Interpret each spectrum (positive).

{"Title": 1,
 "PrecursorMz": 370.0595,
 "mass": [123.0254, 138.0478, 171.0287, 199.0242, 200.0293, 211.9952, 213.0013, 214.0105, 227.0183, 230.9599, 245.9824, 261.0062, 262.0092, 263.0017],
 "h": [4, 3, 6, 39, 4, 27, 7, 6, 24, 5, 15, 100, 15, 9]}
Formula candidates: C15H16NO8S+ (score 0.24, explains 84%). It comes off at 7.4 min.

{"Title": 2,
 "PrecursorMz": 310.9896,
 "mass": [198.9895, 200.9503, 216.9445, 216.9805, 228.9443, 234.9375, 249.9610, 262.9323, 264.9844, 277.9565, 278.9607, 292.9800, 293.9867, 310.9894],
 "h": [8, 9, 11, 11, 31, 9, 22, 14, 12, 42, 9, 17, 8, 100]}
Likely inorganic or metal-containing ion. Confidence 0.80. It comes off at 8.3 min.

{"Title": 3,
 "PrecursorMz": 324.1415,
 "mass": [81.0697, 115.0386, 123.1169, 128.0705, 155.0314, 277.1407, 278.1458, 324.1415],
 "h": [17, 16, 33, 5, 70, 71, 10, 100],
 "assignment": ["C6H9+", "C5H7O3+", "C9H15+", "C6H10NO2+", "C5H8NaO4+", "", "", "precursor"]}
C14H23NNaO6+; most likely C14H23NO6 as [M+Na]+. No structure assigned. Confidence 0.97. It comes off at 10.1 min.

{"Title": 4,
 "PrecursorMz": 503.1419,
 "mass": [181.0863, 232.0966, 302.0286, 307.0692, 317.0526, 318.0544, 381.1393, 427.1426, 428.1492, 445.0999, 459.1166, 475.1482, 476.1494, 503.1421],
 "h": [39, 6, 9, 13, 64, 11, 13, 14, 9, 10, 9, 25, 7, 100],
 "assignment": ["C10H13O3+", "C13H14NO3+", "", "", "C14H13N4OS2+", "", "", "C21H23N4O4S+ loss of C2H4OS", "", "C20H21N4O4S2+ loss of C3H6O", "", "C22H27N4O4S2+ loss of CO", "", "precursor"]}
C23H27N4O5S2+; most likely C23H26N4O5S2 as [M+H]+. No structure assigned. Confidence 0.71. It comes off at 6.8 min.

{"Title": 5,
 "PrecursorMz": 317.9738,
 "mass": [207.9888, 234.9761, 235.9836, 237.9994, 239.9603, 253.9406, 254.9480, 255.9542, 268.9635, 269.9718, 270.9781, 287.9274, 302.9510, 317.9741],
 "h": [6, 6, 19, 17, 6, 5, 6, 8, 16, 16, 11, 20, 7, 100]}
Likely inorganic or metal-containing ion. Confidence 0.80. It comes off at 11.3 min.

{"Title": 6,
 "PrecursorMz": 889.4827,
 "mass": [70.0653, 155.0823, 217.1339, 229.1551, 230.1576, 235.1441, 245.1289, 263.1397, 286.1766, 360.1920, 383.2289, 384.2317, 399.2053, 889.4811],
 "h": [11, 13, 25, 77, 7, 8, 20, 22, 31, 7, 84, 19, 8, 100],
 "assignment": ["C4H8N+", "C7H11N2O2+", "C13H17N2O+", "C11H21N2O3+", "", "C13H19N2O2+", "C14H17N2O2+", "C14H19N2O3+", "", "", "", "", "", "precursor"]}
[M+H]+ of C46H64N8O10; a weak lead is CCC(C)C(NC(=O)C1CCCN1C(=O)CNC(=O)C1CCCN1C(=O)C(Cc1ccccc1)NC(=O)C1CCCN1C(=O)C(Cc1ccc(O)cc1)NC(=O)C(N)C(C)C)C(=O)O or something close to it. Confidence 0.51. It comes off at 6.8 min.
Ranked candidates for C46H64N8O10 [M+H]+: CCC(C)C(NC(=O)C1CCCN1C(=O)CNC(=O)C1CCCN1C(=O)C(Cc1ccccc1)NC(=O)C1CCCN1C(=O)C(Cc1ccc(O)cc1)NC(=O)C(N)C(C)C)C(=O)O, p=0.38; something else, p=0.62

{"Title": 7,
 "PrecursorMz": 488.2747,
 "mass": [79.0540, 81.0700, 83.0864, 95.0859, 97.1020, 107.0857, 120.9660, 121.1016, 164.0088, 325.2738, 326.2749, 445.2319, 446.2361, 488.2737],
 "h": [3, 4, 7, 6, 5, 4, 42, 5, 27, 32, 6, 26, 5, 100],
 "assignment": ["C6H7+", "C6H9+", "C6H11+", "C7H11+", "C7H13+", "C8H11+", "", "C9H13+", "C2H8NNaO4P+", "C20H37O3+", "", "C20H39NaO7P+ loss of C2H5N", "", "precursor"]}
The ion is C22H44NNaO7P+. Likely class: Glycerophospholipids. Confidence 0.98. It comes off at 11.2 min.

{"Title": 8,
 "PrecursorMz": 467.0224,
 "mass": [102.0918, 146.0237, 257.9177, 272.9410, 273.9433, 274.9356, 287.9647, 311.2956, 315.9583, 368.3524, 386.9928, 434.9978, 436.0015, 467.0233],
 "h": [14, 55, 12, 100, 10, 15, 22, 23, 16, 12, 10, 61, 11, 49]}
Formula candidates: C12H18N2NaO12P2+ (score 0.57, explains 72%). The first would be C12H18N2O12P2 as [M+Na]+. Under C12H18N2NaO12P2+: assigned ions: 434.9978 C11H14N2NaO11P2+, 287.9647 C3H9NNaO9P2+, 274.9356 C4H5O10P2+, 257.9177 CH3NNaO9P2+, 102.0918 C5H12NO+. Mass differences fit CH4O to 434.9978. It comes off at 15.1 min.

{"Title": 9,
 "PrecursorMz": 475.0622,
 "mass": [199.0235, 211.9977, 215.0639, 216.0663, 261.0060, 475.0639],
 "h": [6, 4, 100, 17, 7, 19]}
Formula candidates: C20H15N2O12+ (score 0.36, explains 100%); C12H21N4O12P2+ (score 0.17, explains 100%). It comes off at 9.0 min.

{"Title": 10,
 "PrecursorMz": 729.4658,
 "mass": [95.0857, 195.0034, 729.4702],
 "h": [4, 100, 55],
 "assignment": ["C7H11+", "C3H9NaO6P+", "precursor"]}
C37H71NaO10P+; most likely C37H71O10P as [M+Na]+. No structure assigned. Likely class: Glycerophospholipids. Confidence 1.00. It comes off at 21.9 min.

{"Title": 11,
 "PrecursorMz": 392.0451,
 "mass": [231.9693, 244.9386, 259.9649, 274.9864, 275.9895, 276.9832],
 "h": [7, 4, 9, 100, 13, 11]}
Likely inorganic or metal-containing ion. Confidence 0.80. It comes off at 9.0 min.

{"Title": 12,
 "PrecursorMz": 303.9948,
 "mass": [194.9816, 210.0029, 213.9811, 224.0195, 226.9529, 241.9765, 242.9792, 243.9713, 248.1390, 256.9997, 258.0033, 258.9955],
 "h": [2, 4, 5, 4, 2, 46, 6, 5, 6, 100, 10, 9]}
Formula candidates: C12H12Cl2NO2S+ (score 0.11, explains 66%). It comes off at 8.7 min.

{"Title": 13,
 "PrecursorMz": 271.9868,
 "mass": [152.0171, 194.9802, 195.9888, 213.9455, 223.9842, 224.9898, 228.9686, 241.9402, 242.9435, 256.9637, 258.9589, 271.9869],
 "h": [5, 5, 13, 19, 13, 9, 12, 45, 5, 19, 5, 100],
 "assignment": ["C7H6NOS+", "C8H5NOS2+•", "C8H6NOS2+ loss of C2H4OS", "C7H4NOS3+ loss of C3H6O", "C9H6NO2S2+ loss of CH4S", "", "C8H7NOS3+•", "", "", "C9H7NO2S3+•", "", "precursor"]}
C10H10NO2S3+; most likely C10H9NO2S3 as [M+H]+. No structure assigned. Confidence 0.78. It comes off at 9.1 min.
Ranked candidates for C10H9NO2S3 [M+H]+: CSC1=C(SC)C(=O)c2sc(C)nc2C1=O (in silico), p=0.17; something else, p=0.83

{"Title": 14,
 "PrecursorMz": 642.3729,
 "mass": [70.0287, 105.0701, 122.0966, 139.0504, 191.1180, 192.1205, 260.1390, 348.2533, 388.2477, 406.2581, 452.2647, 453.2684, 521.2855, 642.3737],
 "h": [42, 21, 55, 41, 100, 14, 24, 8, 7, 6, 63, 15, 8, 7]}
Low-mass fragments fit 139.0504 C6H7N2O2+, 122.0966 C8H12N+, 105.0701 C8H9+, 70.0287 C3H4NO+. It comes off at 13.1 min.

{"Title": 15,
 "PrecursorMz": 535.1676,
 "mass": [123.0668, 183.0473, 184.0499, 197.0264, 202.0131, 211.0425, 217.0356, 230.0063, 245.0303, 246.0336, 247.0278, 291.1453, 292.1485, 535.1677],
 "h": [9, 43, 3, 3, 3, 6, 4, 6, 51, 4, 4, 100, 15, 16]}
Formula candidates: C24H31N4O6S2+ (score 0.13, explains 100%). Low-mass fragments fit 123.0668 C5H7N4+. It comes off at 6.6 min.

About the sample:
Organism or sample type: Burkholderia
MS platform: impact
Medium: LB
Strain: Burkholderia cenocepacia J2315
Time: 24 h
Extract: ethyl acetate
Data set: Burkholderia trimethoprim LB
Keywords: Burkholderia, Trimethoprim
Repository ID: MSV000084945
